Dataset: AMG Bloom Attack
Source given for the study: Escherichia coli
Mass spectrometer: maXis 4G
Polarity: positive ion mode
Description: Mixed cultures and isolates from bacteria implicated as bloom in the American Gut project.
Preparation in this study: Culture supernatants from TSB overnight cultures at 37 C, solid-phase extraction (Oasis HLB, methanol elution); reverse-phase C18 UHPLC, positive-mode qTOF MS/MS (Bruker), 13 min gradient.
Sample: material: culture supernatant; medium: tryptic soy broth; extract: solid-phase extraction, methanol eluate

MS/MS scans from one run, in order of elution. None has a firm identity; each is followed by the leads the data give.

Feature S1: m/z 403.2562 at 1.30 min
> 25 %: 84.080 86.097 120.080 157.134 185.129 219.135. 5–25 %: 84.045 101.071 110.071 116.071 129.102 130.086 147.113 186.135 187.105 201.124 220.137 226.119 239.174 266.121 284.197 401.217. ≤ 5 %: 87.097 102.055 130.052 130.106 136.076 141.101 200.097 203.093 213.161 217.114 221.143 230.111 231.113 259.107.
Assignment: C18H35N4O6+; most likely C18H34N4O6 as [M+H]+. No structure assigned. Class: Polypeptides. (p = 0.94).
Assigned peaks: m/z 284.197 C14H26N3O3+ (loss of C4H9NO3); m/z 239.174 C13H23N2O2+ (loss of C5H12N2O4); m/z 157.134 C8H17N2O+; m/z 147.113 C6H15N2O2+; m/z 141.101 C7H13N2O+; m/z 130.086 C6H12NO2+; m/z 129.102 C6H13N2O+; m/z 120.080 C8H10N+; m/z 116.071 C5H10NO2+; m/z 110.071 C5H8N3+; m/z 102.055 C4H8NO2+; m/z 101.071 C4H9N2O+; m/z 86.097 C5H12N+; m/z 84.080 C5H10N+; m/z 84.045 C4H6NO+

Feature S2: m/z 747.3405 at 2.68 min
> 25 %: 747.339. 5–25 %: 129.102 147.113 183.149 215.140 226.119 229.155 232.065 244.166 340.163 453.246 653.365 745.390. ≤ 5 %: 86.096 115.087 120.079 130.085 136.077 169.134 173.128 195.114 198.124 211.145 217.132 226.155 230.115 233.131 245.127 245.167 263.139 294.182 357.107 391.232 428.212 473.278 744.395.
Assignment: By mass alone: 173.128 C8H17N2O2+, 169.134 C9H17N2O+, 129.102 C6H13N2O+, 86.096 C5H12N+. Possible markers: 86.096 (leucine or isoleucine immonium). No confident formula. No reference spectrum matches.

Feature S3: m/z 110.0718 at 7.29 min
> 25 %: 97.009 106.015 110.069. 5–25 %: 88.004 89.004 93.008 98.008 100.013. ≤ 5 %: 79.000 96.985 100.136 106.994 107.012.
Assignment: C5H8N3+; most likely C5H7N3 as [M+H]+. No structure assigned. Some main peaks are unassigned, so the spectrum may be mixed.

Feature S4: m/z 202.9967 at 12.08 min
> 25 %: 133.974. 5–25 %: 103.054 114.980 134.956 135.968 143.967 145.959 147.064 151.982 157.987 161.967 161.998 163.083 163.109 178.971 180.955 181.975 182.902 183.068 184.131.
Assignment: Likely inorganic or metal-containing ion. (p = 0.65)
